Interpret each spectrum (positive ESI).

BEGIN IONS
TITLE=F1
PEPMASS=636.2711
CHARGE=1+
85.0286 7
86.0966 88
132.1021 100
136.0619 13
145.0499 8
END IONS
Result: Small ions: 145.0499 C6H9O4+, 136.0619 C5H6N5+, 132.1021 C6H14NO2+, 86.0966 C5H12N+, 85.0286 C4H5O2+. Often a marker: 86.0966 (leucine or isoleucine immonium); isomers are possible. Elutes at 23 s.

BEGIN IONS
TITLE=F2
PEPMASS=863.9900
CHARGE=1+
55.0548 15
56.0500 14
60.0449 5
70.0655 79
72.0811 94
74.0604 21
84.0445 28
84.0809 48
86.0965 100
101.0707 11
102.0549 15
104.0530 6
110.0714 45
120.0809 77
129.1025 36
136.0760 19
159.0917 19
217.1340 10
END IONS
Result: Small ions: 129.1025 C6H13N2O+, 120.0809 C8H10N+, 110.0714 C5H8N3+, 86.0965 C5H12N+, 84.0809 C5H10N+, 84.0445 C4H6NO+, 72.0811 C4H10N+, 70.0655 C4H8N+. Often a marker: 120.0809 (phenylalanine immonium), 110.0714 (histidine immonium), 86.0965 (leucine or isoleucine immonium); isomers are possible. Elutes at 291 s.

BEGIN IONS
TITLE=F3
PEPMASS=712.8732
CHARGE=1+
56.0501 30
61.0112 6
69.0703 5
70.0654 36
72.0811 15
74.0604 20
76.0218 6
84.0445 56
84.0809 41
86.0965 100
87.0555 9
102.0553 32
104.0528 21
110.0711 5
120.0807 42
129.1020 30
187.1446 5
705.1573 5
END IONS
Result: Small ions: 120.0807 C8H10N+, 102.0553 C4H8NO2+, 86.0965 C5H12N+, 84.0809 C5H10N+, 84.0445 C4H6NO+, 74.0604 C3H8NO+, 70.0654 C4H8N+, 56.0501 C3H6N+. Often a marker: 120.0807 (phenylalanine immonium), 86.0965 (leucine or isoleucine immonium), 84.0809 (lysine or pipecolate immonium); isomers are possible. Elutes at 252 s.

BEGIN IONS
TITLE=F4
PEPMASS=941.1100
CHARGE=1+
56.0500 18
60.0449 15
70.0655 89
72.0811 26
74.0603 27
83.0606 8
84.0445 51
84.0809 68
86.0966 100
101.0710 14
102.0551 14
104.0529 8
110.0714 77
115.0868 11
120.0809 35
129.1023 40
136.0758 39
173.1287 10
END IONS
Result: Small ions: 136.0758 C8H10NO+, 129.1023 C6H13N2O+, 120.0809 C8H10N+, 110.0714 C5H8N3+, 86.0966 C5H12N+, 84.0809 C5H10N+, 84.0445 C4H6NO+, 70.0655 C4H8N+. Often a marker: 136.0758 (tyrosine immonium), 120.0809 (phenylalanine immonium), 110.0714 (histidine immonium); isomers are possible. Elutes at 277 s.

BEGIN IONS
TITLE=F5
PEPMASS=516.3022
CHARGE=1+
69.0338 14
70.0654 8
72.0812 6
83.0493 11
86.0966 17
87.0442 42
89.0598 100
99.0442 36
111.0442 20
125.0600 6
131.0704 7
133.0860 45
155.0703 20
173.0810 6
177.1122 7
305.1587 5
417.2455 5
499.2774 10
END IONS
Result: Best ion formula, uncertain: C22H46NO12+. Confidence 0.69. Elutes at 163 s.
Chance of each structure for C22H42O12 [M+NH4]+: OCCOCCOCCOCCOC1COC2C(OCCOCCOCCOCCO)COC12: 0.28; O=C(CCCCC(=O)OCCOCCOCCOCCO)OCCOCCOCCOCCO: 0.06; OCCOCCOCCOCCOCCOC1COC2C(OCCOCCOCCO)COC12 (in silico): 0.03; not listed: 0.63

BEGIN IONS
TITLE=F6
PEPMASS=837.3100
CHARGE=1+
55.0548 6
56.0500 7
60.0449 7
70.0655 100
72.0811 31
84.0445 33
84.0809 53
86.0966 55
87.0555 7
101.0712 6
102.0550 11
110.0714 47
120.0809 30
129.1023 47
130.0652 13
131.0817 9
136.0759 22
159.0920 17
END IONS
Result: Small ions: 129.1023 C6H13N2O+, 120.0809 C8H10N+, 110.0714 C5H8N3+, 86.0966 C5H12N+, 84.0809 C5H10N+, 84.0445 C4H6NO+, 72.0811 C4H10N+, 70.0655 C4H8N+. Often a marker: 120.0809 (phenylalanine immonium), 110.0714 (histidine immonium), 86.0966 (leucine or isoleucine immonium); isomers are possible. Elutes at 273 s.

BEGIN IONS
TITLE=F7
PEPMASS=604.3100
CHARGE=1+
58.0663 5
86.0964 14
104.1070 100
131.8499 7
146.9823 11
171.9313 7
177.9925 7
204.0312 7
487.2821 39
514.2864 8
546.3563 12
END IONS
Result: Small ions: 104.1070 C5H14NO+, 86.0964 C5H12N+. Often a marker: 104.1070 (choline); isomers are possible. Elutes at 411 s.

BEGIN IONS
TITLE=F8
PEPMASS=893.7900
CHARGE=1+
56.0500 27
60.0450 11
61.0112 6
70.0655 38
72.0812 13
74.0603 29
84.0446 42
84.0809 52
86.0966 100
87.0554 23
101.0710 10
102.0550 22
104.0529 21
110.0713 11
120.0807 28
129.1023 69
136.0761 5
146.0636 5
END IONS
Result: Small ions: 129.1023 C6H13N2O+, 120.0807 C8H10N+, 86.0966 C5H12N+, 84.0809 C5H10N+, 84.0446 C4H6NO+, 74.0603 C3H8NO+, 70.0655 C4H8N+, 56.0500 C3H6N+. Often a marker: 120.0807 (phenylalanine immonium), 86.0966 (leucine or isoleucine immonium), 84.0809 (lysine or pipecolate immonium); isomers are possible. Elutes at 257 s.

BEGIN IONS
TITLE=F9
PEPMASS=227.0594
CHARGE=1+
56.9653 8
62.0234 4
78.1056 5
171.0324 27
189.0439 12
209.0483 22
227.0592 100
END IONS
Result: Likely metal adduct ion. Confidence 0.97. Elutes at 195 s.

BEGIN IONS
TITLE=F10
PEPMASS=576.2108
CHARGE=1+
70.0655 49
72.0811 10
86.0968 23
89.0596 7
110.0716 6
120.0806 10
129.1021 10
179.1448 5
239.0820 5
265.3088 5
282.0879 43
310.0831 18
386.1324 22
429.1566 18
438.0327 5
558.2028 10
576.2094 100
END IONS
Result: Small ions: 129.1021 C6H13N2O+, 120.0806 C8H10N+, 110.0716 C5H8N3+, 89.0596 C4H9O2+, 86.0968 C5H12N+, 72.0811 C4H10N+, 70.0655 C4H8N+. Often a marker: 120.0806 (phenylalanine immonium), 86.0968 (leucine or isoleucine immonium), 70.0655 (proline immonium); isomers are possible. Elutes at 202 s.

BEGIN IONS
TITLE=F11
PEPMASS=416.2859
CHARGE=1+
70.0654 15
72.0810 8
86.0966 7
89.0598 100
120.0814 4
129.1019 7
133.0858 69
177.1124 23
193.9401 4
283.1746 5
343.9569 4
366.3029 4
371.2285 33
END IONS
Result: Losses from the precursor: C2H7N to 371.2285. C18H42NO9+; most likely C18H38O9 as [M+NH4]+. No structure assigned. Likely class: Organooxygen compounds. Confidence 0.81. Elutes at 149 s.
Chance of each structure for C18H38O9 [M+NH4]+: 3,6,9,12,15,18,21,24-octaoxahexacosan-1-ol, CCOCCOCCOCCOCCOCCOCCOCCOCCO: 0.41; not listed: 0.59

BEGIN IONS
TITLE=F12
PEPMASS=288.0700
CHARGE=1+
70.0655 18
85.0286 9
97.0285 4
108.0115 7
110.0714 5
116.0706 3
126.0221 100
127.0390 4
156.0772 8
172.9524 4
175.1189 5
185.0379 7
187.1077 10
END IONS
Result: Small ions: 85.0286 C4H5O2+, 70.0655 C4H8N+. Often a marker: 70.0655 (proline immonium); isomers are possible. Elutes at 19 s.

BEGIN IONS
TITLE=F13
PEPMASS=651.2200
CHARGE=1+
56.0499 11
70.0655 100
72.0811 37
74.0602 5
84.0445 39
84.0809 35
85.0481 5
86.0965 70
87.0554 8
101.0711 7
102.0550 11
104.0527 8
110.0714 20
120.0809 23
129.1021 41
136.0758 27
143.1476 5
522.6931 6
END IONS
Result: Small ions: 136.0758 C8H10NO+, 120.0809 C8H10N+, 110.0714 C5H8N3+, 86.0965 C5H12N+, 84.0809 C5H10N+, 84.0445 C4H6NO+, 72.0811 C4H10N+, 70.0655 C4H8N+. Often a marker: 136.0758 (tyrosine immonium), 120.0809 (phenylalanine immonium), 110.0714 (histidine immonium); isomers are possible. Tentative formulas, best first: C21H39N4O19+ (89% of fragment height). Elutes at 271 s.

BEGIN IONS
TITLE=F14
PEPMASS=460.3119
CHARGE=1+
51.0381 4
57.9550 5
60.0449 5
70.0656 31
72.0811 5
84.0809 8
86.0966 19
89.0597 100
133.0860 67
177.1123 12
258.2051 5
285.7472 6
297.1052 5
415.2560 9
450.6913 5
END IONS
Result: Best ion formula, uncertain: C20H46NO10+. Likely class: Organooxygen compounds. Confidence 0.88. Elutes at 158 s.

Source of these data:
Organism: Mus musculus
Mass spectrometer: Q Exactive
Preparation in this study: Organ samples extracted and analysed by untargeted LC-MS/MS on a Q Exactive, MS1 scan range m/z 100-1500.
Sample metadata: sex: female; material: liver
Study: ABX 3D Mouse Plates 22-28
Keywords: 3DMouse
